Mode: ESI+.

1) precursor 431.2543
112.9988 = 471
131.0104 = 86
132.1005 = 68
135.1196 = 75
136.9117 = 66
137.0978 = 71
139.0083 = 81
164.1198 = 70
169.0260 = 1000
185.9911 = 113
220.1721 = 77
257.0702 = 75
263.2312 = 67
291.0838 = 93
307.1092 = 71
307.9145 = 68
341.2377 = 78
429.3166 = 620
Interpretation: Best ion formula, uncertain: C22H40O6P+. Another ion of the same compound would help confirm this. Estimated probability 0.73. Retention 9.7 min.
Assigned peaks: 112.9988 = CH6O4P+ | 131.0104 = CH8O5P+

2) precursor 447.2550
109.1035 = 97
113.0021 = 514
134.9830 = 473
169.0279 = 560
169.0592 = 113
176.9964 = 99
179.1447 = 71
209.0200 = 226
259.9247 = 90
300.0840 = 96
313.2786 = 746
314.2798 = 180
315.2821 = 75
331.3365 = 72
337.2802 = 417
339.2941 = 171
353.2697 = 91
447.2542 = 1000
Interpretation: Unassigned. Retention 9.9 min.

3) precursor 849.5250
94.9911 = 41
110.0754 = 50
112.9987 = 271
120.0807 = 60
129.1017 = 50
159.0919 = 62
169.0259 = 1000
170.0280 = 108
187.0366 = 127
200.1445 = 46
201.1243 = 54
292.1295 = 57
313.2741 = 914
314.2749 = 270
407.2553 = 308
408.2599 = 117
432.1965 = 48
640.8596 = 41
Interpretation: Best ion formula, uncertain: C40H83O14P2+. Estimated probability 0.67. Retention 10.0 min.
Assigned peaks: 112.9987 = CH6O4P+ | 169.0259 = C4H10O5P+ | 313.2741 = C19H37O3+

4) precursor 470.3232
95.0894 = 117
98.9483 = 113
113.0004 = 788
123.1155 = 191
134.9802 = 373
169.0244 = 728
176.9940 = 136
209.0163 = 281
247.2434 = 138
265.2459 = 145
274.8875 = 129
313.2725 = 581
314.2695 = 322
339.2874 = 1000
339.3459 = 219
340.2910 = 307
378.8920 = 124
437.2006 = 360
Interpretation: Best ion formula, uncertain: C22H49NO7P+. Estimated probability 0.59. Retention 10.0 min.
Assigned peaks: 113.0004 = CH6O4P+ | 123.1155 = C9H15+ | 169.0244 = C4H10O5P+ | 176.9940 = C5H6O5P+ | 313.2725 = C19H37O3+ | 314.2695 = C18H36NO3+ | 339.2874 = C21H39O3+

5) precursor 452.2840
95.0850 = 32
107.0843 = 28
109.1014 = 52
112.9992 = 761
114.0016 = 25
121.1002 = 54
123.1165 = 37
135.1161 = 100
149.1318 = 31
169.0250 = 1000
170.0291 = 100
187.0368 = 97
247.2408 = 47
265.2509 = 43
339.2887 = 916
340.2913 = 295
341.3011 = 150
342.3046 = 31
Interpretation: Small ions: 135.1161 C10H15+, 121.1002 C9H13+, 109.1014 C8H13+. Retention 10.2 min.

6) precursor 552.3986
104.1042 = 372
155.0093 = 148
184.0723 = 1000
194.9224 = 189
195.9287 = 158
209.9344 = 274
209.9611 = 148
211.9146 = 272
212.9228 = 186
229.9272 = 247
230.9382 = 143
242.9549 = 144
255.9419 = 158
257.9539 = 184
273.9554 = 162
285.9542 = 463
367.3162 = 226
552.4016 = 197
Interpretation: Best ion formula, uncertain: C28H59NO7P+. This scan alone may not settle the call. Some main peaks are unassigned, so the spectrum may be mixed. Retention 10.2 min.

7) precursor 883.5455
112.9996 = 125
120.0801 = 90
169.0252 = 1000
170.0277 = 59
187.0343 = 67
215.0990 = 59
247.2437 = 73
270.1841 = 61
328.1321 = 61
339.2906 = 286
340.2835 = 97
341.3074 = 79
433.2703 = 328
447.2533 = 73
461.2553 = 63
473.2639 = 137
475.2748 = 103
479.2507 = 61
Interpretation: Unknown. Retention 10.3 min.

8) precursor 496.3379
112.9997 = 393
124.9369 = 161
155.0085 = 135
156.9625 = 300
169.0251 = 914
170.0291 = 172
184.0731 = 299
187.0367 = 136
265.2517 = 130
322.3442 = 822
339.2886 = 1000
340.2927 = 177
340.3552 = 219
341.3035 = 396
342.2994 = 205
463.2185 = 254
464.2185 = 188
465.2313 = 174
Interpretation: Tentative formulas, best first: C24H51NO7P+ (score 0.41, explains 71%). Retention 10.4 min.

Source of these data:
Sample origin: Homo sapiens
Mass spectrometer: maXis
Study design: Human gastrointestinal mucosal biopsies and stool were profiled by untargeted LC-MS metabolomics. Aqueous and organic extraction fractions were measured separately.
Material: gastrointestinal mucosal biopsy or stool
Method: aqueous extract, maXis
Data set: Human dataset
